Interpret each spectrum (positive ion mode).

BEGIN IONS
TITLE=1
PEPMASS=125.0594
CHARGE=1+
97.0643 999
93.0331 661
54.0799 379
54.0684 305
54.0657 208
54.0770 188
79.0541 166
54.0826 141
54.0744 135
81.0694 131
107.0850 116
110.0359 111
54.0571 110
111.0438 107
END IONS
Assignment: Likely formula C7H8O2 ([M+H]+, ion C7H9O2+). Eluted at 2.6 min.
Peak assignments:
- 111.0438: C6H7O2+
- 110.0359: C6H6O2+•
- 97.0643: C6H9O+
- 93.0331: C6H5O+
- 81.0694: C6H9+
- 79.0541: C6H7+

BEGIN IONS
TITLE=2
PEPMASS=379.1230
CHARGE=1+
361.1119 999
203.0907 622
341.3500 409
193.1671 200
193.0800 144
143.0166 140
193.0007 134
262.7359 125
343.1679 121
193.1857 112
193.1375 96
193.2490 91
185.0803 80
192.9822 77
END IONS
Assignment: [M+H]+ of C17H16F6N2O, probably mefloquine, OC(c1cc(C(F)(F)F)nc2c(C(F)(F)F)cccc12)C1CCCCN1. Class: Quinolines and derivatives. Eluted at 2.3 min.
Peak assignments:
- 361.1119: C17H15F6N2+
- 203.0907: C10H12F3N+•
Possible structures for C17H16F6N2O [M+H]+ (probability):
- 0.78 mefloquine, OC(c1cc(C(F)(F)F)nc2c(C(F)(F)F)cccc12)C1CCCCN1
- 0.22 something else

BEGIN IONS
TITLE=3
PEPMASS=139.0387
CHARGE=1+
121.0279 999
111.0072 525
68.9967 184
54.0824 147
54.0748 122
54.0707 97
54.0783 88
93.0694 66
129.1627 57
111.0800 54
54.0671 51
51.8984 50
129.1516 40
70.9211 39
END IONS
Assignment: Likely formula C7H6O3 ([M+H]+, ion C7H7O3+). Eluted at 4.3 min.
Peak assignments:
- 121.0279: C7H5O2+
- 111.0072: C5H3O3+
- 68.9967: C3HO2+
Possible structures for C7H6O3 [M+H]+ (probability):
- 0.34 Salicylic acid, O=C(O)c1ccccc1O
- 0.66 something else

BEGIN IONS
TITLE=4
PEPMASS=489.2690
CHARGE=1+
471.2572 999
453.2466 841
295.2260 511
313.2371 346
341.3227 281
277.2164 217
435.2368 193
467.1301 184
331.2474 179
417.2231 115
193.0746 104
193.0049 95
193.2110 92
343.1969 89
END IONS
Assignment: Likely formula C24H40O10 ([M+H]+, ion C24H41O10+). Eluted at 7.1 min.
Peak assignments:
- 471.2572: C24H39O9+
- 453.2466: C24H37O8+
- 435.2368: C24H35O7+
- 331.2474: C18H35O5+
- 313.2371: C18H33O4+
- 295.2260: C18H31O3+
- 277.2164: C18H29O2+

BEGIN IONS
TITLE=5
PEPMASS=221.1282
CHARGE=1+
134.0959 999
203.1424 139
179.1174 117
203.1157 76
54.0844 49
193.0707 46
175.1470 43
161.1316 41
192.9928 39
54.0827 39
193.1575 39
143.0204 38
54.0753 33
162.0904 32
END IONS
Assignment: Likely formula C12H16N2O2 ([M+H]+, ion C12H17N2O2+). Eluted at 6.7 min.
Peak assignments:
- 179.1174: C10H15N2O+
- 134.0959: C9H12N+

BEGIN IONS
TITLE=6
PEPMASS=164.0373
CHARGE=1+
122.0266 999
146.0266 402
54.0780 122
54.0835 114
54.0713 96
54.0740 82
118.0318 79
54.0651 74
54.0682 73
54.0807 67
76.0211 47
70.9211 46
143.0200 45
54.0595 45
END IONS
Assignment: [M+H]+ of C5H9NO3S; best candidate, uncertain: N-acetyl-l-cysteine, CC(=O)NC(CS)C(=O)O. This spectrum alone may not be enough to confirm it. Eluted at 5.5 min.
Peak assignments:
- 146.0266: C5H8NO2S+
- 122.0266: C3H8NO2S+
- 118.0318: C4H8NOS+
- 76.0211: C2H6NS+
Possible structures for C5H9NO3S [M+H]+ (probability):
- 0.51 N-acetyl-l-cysteine, CC(=O)NC(CS)C(=O)O
- 0.49 something else

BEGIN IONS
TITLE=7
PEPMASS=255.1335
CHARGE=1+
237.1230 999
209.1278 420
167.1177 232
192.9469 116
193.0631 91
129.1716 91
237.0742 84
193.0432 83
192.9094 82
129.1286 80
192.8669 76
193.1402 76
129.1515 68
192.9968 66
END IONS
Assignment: Likely formula C12H18N2O4 ([M+H]+, ion C12H19N2O4+). Eluted at 2.0 min.
Peak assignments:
- 237.1230: C12H17N2O3+
- 209.1278: C11H17N2O2+
- 167.1177: C9H15N2O+

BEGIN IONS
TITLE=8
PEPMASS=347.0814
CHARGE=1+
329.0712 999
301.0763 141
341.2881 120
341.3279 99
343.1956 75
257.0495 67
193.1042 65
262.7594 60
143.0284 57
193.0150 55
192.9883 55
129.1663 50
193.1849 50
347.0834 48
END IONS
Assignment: Neutral losses: H2O to 329.0712, CH2O2 to 301.0763. Eluted at 3.0 min.

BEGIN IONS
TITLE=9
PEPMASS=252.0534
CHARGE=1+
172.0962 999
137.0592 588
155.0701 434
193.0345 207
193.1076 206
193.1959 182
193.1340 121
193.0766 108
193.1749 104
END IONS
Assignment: Tentative composition C8H14NO6S+. Eluted at 3.4 min.
Peak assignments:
- 172.0962: C8H14NO3+
- 155.0701: C8H11O3+
- 137.0592: C8H9O2+
Possible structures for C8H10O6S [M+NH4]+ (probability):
- 0.14 Hydroxy Tyrosol 4-Sulfate, O=S(=O)(O)Oc1ccc(CCO)cc1O
- 0.06 Hydroxytyrosol 3'-sulfate, O=S(=O)(O)Oc1cc(CCO)ccc1O
- 0.80 something else

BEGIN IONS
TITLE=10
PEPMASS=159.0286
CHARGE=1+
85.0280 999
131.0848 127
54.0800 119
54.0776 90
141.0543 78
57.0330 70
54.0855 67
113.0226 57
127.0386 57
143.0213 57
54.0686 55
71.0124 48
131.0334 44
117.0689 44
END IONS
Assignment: Tentative composition C6H7O5+. Eluted at 5.4 min.
Peak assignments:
- 131.0334: C5H7O4+
- 113.0226: C5H5O3+
- 85.0280: C4H5O2+
- 71.0124: C3H3O2+
- 57.0330: C3H5O+

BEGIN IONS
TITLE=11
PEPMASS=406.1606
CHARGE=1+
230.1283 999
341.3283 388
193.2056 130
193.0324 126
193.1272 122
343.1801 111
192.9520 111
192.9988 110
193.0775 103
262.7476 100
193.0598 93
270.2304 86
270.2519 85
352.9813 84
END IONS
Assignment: Tentative composition C19H24N3O7+. Eluted at 3.3 min.

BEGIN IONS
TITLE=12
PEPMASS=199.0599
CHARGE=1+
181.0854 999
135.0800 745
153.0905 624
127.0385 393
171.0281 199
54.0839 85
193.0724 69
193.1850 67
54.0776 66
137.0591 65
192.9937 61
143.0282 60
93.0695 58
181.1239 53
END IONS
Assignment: Likely formula C9H10O5 ([M+H]+, ion C9H11O5+). Some main peaks are unassigned, so the spectrum may be mixed. Eluted at 5.8 min.

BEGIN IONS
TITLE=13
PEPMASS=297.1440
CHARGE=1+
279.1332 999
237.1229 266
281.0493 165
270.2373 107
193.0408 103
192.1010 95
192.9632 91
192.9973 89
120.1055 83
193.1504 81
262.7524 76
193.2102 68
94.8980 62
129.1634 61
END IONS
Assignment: Likely formula C14H20N2O5 ([M+H]+, ion C14H21N2O5+). Eluted at 4.3 min.
Peak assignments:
- 279.1332: C14H19N2O4+
- 237.1229: C12H17N2O3+
- 192.1010: C11H14NO2+

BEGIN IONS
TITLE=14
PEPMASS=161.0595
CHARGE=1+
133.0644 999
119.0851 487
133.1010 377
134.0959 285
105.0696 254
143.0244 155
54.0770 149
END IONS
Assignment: The ion is C10H9O2+. Some main peaks are unassigned, so the spectrum may be mixed. Eluted at 6.7 min.

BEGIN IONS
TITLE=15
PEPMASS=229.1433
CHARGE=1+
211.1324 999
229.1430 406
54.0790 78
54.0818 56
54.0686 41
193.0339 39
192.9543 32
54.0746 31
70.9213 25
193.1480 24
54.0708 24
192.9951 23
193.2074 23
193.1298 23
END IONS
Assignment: Tentative composition C12H21O4+. Eluted at 8.0 min.
Peak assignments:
- 229.1430: C12H21O4+ (precursor)
- 211.1324: C12H19O3+

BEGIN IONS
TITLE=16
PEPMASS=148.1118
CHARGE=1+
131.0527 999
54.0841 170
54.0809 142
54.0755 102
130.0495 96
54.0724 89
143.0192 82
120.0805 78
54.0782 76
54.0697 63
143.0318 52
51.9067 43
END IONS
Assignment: Tentative composition C10H14N+. Possibly formed in the source. Some main peaks are unassigned, so the spectrum may be mixed. Eluted at 5.2 min.

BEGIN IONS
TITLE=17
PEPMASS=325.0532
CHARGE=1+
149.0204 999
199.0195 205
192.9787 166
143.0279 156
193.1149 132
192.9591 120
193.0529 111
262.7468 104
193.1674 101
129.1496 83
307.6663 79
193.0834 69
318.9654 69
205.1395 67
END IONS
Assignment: Tentative composition C12H14NaO9+. A better scan would help confirm this. Eluted at 2.1 min.
Peak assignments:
- 193.0834: C9H14NaO3+
- 192.9591: C2H2NaO9+
- 149.0204: C6H6NaO3+

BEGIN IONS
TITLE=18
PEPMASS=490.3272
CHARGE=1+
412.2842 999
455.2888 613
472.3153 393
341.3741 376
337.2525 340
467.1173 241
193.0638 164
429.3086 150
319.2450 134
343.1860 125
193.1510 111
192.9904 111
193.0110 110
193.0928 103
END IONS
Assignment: Likely formula C27H43N3O5 ([M+H]+, ion C27H44N3O5+). Eluted at 8.3 min.
Peak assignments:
- 472.3153: C27H42N3O4+
- 455.2888: C27H39N2O4+
- 429.3086: C26H41N2O3+
- 412.2842: C26H38NO3+
- 337.2525: C24H33O+
- 193.0638: C14H9O+

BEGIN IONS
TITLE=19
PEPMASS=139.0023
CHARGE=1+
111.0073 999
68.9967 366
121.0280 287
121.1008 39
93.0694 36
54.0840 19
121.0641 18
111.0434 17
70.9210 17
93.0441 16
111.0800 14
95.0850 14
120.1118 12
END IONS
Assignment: Tentative composition C6H3O4+. Eluted at 2.5 min.
Peak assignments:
- 111.0073: C5H3O3+
- 68.9967: C3HO2+
Possible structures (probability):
- 0.06 3-hydroxy-7-oxabicyclo[4.1.0]hepta-1(6),3-diene-2,5-dione, O=c1cc(O)c(=O)c2oc1=2 as [M+H]+
- 0.05 cyclohex-5-ene-1,2,3,4-tetrone, O=c1ccc(=O)c(=O)c1=O as [M+H]+
- 0.04 2,5-Furandicarboxylic acid, O=C(O)c1ccc(C(=O)O)o1 as [M+H-H2O]+
- 0.85 something else

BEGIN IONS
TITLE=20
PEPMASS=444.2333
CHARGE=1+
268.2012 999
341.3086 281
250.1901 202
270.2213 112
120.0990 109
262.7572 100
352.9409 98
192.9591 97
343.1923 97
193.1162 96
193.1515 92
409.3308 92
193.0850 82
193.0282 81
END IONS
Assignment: Likely formula C20H33N3O8 ([M+H]+, ion C20H34N3O8+). Eluted at 5.6 min.
Peak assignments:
- 270.2213: C19H28N+
- 268.2012: C14H26N3O2+
- 250.1901: C14H24N3O+
- 193.0850: C11H13O3+

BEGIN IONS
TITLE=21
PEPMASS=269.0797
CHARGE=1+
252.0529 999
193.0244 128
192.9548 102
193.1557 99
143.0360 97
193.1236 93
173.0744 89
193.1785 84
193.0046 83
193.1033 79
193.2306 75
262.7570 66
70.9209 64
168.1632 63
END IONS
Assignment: Neutral losses: NH3 to 252.0529. Candidate ion formulas, none certain: C8H17N2O6S+ 0.10. Eluted at 3.3 min.

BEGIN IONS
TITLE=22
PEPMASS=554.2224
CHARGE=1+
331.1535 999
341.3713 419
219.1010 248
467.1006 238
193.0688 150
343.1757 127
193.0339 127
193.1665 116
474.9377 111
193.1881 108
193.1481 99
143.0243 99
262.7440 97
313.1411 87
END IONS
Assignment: Likely formula C26H32O12 ([M+NH4]+, ion C26H36NO12+). Eluted at 5.8 min.
Peak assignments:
- 343.1757: C20H25NO4+•
- 331.1535: C19H23O5+
- 219.1010: C13H15O3+
- 193.0339: C6H9O7+

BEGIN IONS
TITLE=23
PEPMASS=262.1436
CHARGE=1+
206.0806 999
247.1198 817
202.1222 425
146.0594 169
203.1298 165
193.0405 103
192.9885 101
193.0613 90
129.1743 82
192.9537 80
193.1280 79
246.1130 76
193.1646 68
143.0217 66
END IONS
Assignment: Likely formula C15H19NO3 ([M+H]+, ion C15H20NO3+). Eluted at 9.6 min.
Peak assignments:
- 247.1198: C14H17NO3+•
- 206.0806: C11H12NO3+
- 203.1298: C13H17NO+•
- 202.1222: C13H16NO+
- 146.0594: C9H8NO+

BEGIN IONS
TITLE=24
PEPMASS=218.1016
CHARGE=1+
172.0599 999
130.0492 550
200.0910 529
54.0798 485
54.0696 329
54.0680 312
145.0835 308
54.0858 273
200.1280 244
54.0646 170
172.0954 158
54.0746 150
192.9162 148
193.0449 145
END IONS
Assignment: Tentative composition C9H16NO5+. Some main peaks are unassigned, so the spectrum may be mixed. Eluted at 4.6 min.

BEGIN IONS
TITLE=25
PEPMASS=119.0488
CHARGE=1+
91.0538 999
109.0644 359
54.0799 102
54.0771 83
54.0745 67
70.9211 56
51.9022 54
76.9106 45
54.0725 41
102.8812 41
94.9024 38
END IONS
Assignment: Tentative composition C8H7O+. A better scan would help confirm this. Eluted at 6.0 min.
Peak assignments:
- 91.0538: C7H7+

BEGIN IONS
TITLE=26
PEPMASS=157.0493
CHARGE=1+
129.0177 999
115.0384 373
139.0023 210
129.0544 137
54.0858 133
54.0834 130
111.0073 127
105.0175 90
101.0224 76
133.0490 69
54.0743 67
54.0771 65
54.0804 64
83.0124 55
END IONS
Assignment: Likely formula C7H8O4 ([M+H]+, ion C7H9O4+). Eluted at 3.6 min.
Peak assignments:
- 129.0544: C6H9O3+
- 129.0177: C5H5O4+
- 115.0384: C5H7O3+
- 111.0073: C5H3O3+
- 105.0175: C3H5O4+
- 101.0224: C4H5O3+
- 83.0124: C4H3O2+

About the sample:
Organism: Homo sapiens
Acquired on: LTQ Orbitrap
Sample metadata: material: urine; time: 24 h; method: positive ionization, DDA, LTQ Orbitrap; treatment: bilberry (Vaccinium myrtillus) supplement
Study: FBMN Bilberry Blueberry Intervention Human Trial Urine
Tags: Metabolomics, Clinical trial, Human Urine, High Resolution LC-MS
